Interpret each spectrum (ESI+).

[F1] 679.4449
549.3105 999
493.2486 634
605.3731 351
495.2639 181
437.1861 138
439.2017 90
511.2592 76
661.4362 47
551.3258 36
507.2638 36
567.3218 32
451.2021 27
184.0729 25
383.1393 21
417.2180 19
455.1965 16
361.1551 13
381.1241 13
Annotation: No annotation. tR 50.1 min.

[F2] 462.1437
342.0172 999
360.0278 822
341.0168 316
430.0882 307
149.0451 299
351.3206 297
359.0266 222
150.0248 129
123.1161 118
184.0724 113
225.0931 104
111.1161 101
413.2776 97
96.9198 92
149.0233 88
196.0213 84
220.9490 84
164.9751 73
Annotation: Low-mass fragments fit 123.1161 C9H15+, 111.1161 C8H15+. tR 50.2 min.

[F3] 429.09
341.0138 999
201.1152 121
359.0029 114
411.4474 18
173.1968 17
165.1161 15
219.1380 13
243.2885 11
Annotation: Reads as siloxane background ion. A better scan would help confirm this. (p = 0.93). tR 50.3 min.

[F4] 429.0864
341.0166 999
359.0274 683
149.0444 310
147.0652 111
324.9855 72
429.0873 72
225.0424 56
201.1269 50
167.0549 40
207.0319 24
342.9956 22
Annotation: Reads as siloxane background ion. (p = 0.95). tR 51.4 min.

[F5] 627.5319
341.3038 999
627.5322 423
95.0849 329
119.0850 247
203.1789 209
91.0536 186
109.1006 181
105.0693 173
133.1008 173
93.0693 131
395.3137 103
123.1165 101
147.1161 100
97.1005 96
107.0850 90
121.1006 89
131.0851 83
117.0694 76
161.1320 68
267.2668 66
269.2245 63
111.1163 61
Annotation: Low-mass fragments fit 161.1320 C12H17+, 147.1161 C11H15+, 133.1008 C10H13+, 131.0851 C10H11+, 123.1165 C9H15+, 121.1006 C9H13+, 119.0850 C9H11+, 117.0694 C9H9+, 111.1163 C8H15+, 109.1006 C8H13+, 107.0850 C8H11+, 105.0693 C8H9+, 97.1005 C7H13+, 95.0849 C7H11+, 93.0693 C7H9+, 91.0536 C7H7+. tR 51.5 min.

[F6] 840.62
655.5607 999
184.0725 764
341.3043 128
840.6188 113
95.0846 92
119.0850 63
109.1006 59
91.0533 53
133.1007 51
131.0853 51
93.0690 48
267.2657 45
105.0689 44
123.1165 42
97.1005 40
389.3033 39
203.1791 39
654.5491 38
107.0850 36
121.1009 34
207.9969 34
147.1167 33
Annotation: Low-mass fragments fit 133.1007 C10H13+, 131.0853 C10H11+, 119.0850 C9H11+, 109.1006 C8H13+, 95.0846 C7H11+, 91.0533 C7H7+. tR 52.5 min.

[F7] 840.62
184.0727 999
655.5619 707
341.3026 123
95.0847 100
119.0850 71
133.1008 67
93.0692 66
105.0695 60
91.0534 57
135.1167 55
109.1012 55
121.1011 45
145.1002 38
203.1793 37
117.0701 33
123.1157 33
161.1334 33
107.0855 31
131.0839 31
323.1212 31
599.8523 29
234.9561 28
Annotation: Low-mass fragments fit 135.1167 C10H15+, 133.1008 C10H13+, 119.0850 C9H11+, 109.1012 C8H13+, 105.0695 C8H9+, 95.0847 C7H11+, 93.0692 C7H9+, 91.0534 C7H7+. tR 53.6 min.

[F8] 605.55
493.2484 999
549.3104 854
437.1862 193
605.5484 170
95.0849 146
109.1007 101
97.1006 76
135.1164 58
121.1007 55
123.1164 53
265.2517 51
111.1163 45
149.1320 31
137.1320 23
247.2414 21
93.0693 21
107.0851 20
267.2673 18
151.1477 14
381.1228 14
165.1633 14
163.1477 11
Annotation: Low-mass fragments fit 135.1164 C10H15+, 123.1164 C9H15+, 121.1007 C9H13+, 109.1007 C8H13+, 97.1006 C7H13+, 95.0849 C7H11+. tR 53.8 min.

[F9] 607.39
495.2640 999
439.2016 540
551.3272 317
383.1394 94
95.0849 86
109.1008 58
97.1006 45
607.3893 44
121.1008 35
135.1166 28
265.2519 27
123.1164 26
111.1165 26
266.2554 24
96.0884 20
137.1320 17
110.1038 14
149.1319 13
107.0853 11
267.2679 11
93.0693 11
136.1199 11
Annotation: Low-mass fragments fit 109.1008 C8H13+, 95.0849 C7H11+. tR 54.4 min.

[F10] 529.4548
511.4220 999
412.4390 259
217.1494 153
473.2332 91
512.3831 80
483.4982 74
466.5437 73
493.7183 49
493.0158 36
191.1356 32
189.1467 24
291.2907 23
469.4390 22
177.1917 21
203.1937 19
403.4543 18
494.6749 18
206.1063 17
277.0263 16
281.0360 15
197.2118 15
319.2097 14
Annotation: No confident match or formula. tR 54.5 min.

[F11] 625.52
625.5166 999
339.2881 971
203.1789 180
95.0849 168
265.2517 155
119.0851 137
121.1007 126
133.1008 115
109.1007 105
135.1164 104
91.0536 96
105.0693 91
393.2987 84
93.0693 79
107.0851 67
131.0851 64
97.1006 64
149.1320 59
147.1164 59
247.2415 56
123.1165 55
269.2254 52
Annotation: Low-mass fragments fit 149.1320 C11H17+, 147.1164 C11H15+, 135.1164 C10H15+, 133.1008 C10H13+, 131.0851 C10H11+, 123.1165 C9H15+, 121.1007 C9H13+, 119.0851 C9H11+, 109.1007 C8H13+, 107.0851 C8H11+, 105.0693 C8H9+, 97.1006 C7H13+, 95.0849 C7H11+, 93.0693 C7H9+, 91.0536 C7H7+. tR 54.8 min.

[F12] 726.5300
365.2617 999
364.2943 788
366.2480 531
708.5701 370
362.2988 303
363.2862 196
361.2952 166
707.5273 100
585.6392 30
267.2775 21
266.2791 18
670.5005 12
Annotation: Tentative composition C41H75NO7P+. The selected precursor is its M+2 isotope peak. tR 55.4 min.

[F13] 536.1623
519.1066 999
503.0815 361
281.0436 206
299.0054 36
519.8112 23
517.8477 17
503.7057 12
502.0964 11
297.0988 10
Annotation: Reads as siloxane background ion. A better scan would help confirm this. (p = 0.93). tR 55.5 min.

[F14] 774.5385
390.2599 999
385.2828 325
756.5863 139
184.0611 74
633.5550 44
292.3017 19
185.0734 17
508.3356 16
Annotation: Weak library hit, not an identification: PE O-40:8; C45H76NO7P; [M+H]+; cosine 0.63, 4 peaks. tR 55.5 min.

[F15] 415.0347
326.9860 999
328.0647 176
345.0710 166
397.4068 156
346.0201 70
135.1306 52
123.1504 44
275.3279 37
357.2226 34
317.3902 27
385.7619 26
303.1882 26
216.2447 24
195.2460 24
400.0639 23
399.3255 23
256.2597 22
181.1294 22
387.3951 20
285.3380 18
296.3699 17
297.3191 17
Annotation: Reads as inorganic or metal-containing ion. A better scan would help confirm this. (p = 0.78). tR 55.6 min.

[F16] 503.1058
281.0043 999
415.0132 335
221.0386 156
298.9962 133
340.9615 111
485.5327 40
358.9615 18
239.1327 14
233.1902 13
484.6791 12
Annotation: Reads as siloxane background ion. A better scan would help confirm this. (p = 0.93). tR 55.6 min.

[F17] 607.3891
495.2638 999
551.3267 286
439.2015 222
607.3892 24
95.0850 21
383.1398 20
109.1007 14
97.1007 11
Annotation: Unassigned. tR 55.6 min.

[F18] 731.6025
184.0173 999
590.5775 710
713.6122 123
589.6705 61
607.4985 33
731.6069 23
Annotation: No annotation. tR 55.7 min.

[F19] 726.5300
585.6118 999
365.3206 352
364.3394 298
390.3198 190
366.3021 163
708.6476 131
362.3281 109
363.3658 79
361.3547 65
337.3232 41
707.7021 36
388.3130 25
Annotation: Tentative composition C41H75NO7P+. The selected precursor is its M+2 isotope peak. tR 56.5 min.

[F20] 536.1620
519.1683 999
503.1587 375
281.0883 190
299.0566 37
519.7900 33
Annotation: Reads as siloxane background ion. A better scan would help confirm this. (p = 0.93). tR 56.5 min.

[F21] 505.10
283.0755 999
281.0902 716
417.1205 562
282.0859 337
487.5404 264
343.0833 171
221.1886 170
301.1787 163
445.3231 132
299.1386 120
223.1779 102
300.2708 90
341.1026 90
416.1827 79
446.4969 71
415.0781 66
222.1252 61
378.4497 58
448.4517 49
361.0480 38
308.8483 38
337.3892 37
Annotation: Reads as siloxane background ion. A better scan would help confirm this. (p = 0.81). tR 56.6 min.

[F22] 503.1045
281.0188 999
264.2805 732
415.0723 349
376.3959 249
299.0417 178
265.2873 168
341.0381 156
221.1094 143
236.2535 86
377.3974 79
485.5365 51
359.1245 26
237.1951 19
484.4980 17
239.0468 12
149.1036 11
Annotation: Reads as siloxane background ion. A better scan would help confirm this. (p = 0.93). tR 56.6 min.

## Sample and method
Organism: Homo sapiens
Instrument: LTQ Orbitrap Velos
Run details: time: 0 h; treatment: icMERS-CoV infection; extract: MPLEx chloroform phase (lipids); method: lipidomics, positive mode, HSS T3 column, LTQ Orbitrap Velos; material: primary human microvascular endothelial cells
Study: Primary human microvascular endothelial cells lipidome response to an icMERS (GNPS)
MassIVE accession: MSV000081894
